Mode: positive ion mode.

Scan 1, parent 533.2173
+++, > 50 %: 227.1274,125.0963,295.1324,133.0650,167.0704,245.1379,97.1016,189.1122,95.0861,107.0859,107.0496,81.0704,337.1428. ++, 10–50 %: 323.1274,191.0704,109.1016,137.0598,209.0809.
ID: Tentative formulas, best first: C31H33O8+ (100% of fragment height). Assuming C31H33O8+: peaks explained: 337.1428 C21H21O4+, 323.1274 C20H19O4+, 295.1324 C19H19O3+, 245.1379 C12H21O5+, 227.1274 C12H19O4+, 209.0809 C11H13O4+, 191.0704 C11H11O3+, 189.1122 C9H17O4+, 167.0704 C9H11O3+, 137.0598 C8H9O2+, 133.0650 C9H9O+, 125.0963 C8H13O+, 109.1016 C8H13+, 107.0859 C8H11+, 107.0496 C7H7O+, 97.1016 C7H13+, 95.0861 C7H11+, 81.0704 C6H9+. RT 4.8 min.

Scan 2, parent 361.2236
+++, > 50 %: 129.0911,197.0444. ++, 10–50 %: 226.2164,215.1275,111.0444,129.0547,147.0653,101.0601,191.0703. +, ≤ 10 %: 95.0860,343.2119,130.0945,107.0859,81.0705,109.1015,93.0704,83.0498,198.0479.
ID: Small ions: 129.0911 C7H13O2+, 129.0547 C6H9O3+, 111.0444 C6H7O2+, 109.1015 C8H13+, 107.0859 C8H11+, 101.0601 C5H9O2+, 95.0860 C7H11+, 93.0704 C7H9+, 83.0498 C5H7O+, 81.0705 C6H9+. RT 4.6 min.

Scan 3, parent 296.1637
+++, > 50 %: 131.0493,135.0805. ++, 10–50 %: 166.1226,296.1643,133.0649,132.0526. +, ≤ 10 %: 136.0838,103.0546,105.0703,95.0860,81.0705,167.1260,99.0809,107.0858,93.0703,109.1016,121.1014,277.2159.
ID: [M+H]+ of C19H21NO2, probably Herclavine, COc1ccc(CCN(C)C(=O)C=Cc2ccccc2)cc1. RT 4.7 min.
Assigned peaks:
296.1643: C19H22NO2+ precursor
166.1226: C10H16NO+
135.0805: C9H11O+
133.0649: C9H9O+
131.0493: C9H7O+
105.0703: C8H9+ (piece *C=Cc1ccccc1)
103.0546: C8H7+ (piece *C=Cc1ccccc1)
99.0809: C6H11O+
95.0860: C7H11+
81.0705: C6H9+
Structure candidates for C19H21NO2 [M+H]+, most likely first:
75% Herclavine, COc1ccc(CCN(C)C(=O)C=Cc2ccccc2)cc1
25% other

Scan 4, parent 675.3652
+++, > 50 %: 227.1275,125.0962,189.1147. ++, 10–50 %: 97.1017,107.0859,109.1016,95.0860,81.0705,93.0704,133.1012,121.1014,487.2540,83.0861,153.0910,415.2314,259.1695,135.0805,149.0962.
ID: Small ions: 149.0962 C10H13O+, 135.0805 C9H11O+, 133.1012 C10H13+, 125.0962 C8H13O+, 121.1014 C9H13+, 109.1016 C8H13+, 107.0859 C8H11+, 97.1017 C7H13+, 95.0860 C7H11+, 93.0704 C7H9+, 83.0861 C6H11+, 81.0705 C6H9+. RT 4.7 min.

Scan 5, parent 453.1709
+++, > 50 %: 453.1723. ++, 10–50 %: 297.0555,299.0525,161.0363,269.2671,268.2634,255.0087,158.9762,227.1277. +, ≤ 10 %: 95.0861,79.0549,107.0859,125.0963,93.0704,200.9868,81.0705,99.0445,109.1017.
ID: Small ions: 125.0963 C8H13O+, 109.1017 C8H13+, 107.0859 C8H11+, 99.0445 C5H7O2+, 95.0861 C7H11+, 93.0704 C7H9+, 81.0705 C6H9+, 79.0549 C6H7+. RT 4.8 min.

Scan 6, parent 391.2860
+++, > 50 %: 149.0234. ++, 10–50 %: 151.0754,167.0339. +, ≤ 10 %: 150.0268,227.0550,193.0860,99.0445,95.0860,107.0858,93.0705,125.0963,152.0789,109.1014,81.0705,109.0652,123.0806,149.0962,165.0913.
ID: Ion formula probably C24H39O4+. A better scan would help confirm this. RT 4.8 min.
Assigned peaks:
193.0860: C11H13O3+
167.0339: C8H7O4+
151.0754: C9H11O2+
149.0234: C8H5O3+
99.0445: C5H7O2+

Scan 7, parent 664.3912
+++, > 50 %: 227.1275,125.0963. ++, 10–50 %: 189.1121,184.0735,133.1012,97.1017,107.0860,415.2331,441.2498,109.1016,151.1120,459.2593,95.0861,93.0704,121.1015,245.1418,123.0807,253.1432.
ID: Tentative formulas, best first: C32H58NO13+ (96% of fragment height). Small ions: 151.1120 C10H15O+, 133.1012 C10H13+, 125.0963 C8H13O+, 121.1015 C9H13+, 109.1016 C8H13+, 107.0860 C8H11+, 97.1017 C7H13+, 95.0861 C7H11+, 93.0704 C7H9+. RT 4.8 min.

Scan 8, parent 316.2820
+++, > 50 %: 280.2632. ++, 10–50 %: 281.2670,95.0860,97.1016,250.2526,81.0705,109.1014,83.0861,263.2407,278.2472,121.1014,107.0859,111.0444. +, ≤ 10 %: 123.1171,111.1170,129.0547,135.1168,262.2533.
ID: Small ions: 111.1170 C8H15+, 111.0444 C6H7O2+, 109.1014 C8H13+, 107.0859 C8H11+, 97.1016 C7H13+, 95.0860 C7H11+, 83.0861 C6H11+, 81.0705 C6H9+. RT 4.7 min.

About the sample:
Sample origin: Homo sapiens
Acquired on: Q Exactive
Study design: Swabs were taken from the skin of three volunteers and from surfaces of a car to map the chemistry of human habitats. The design compares body sites and car surfaces, with blanks as controls.
Preparation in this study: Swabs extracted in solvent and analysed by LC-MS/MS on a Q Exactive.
This injection: material: skin swab; area: right
Project: MS Group 3 through 3
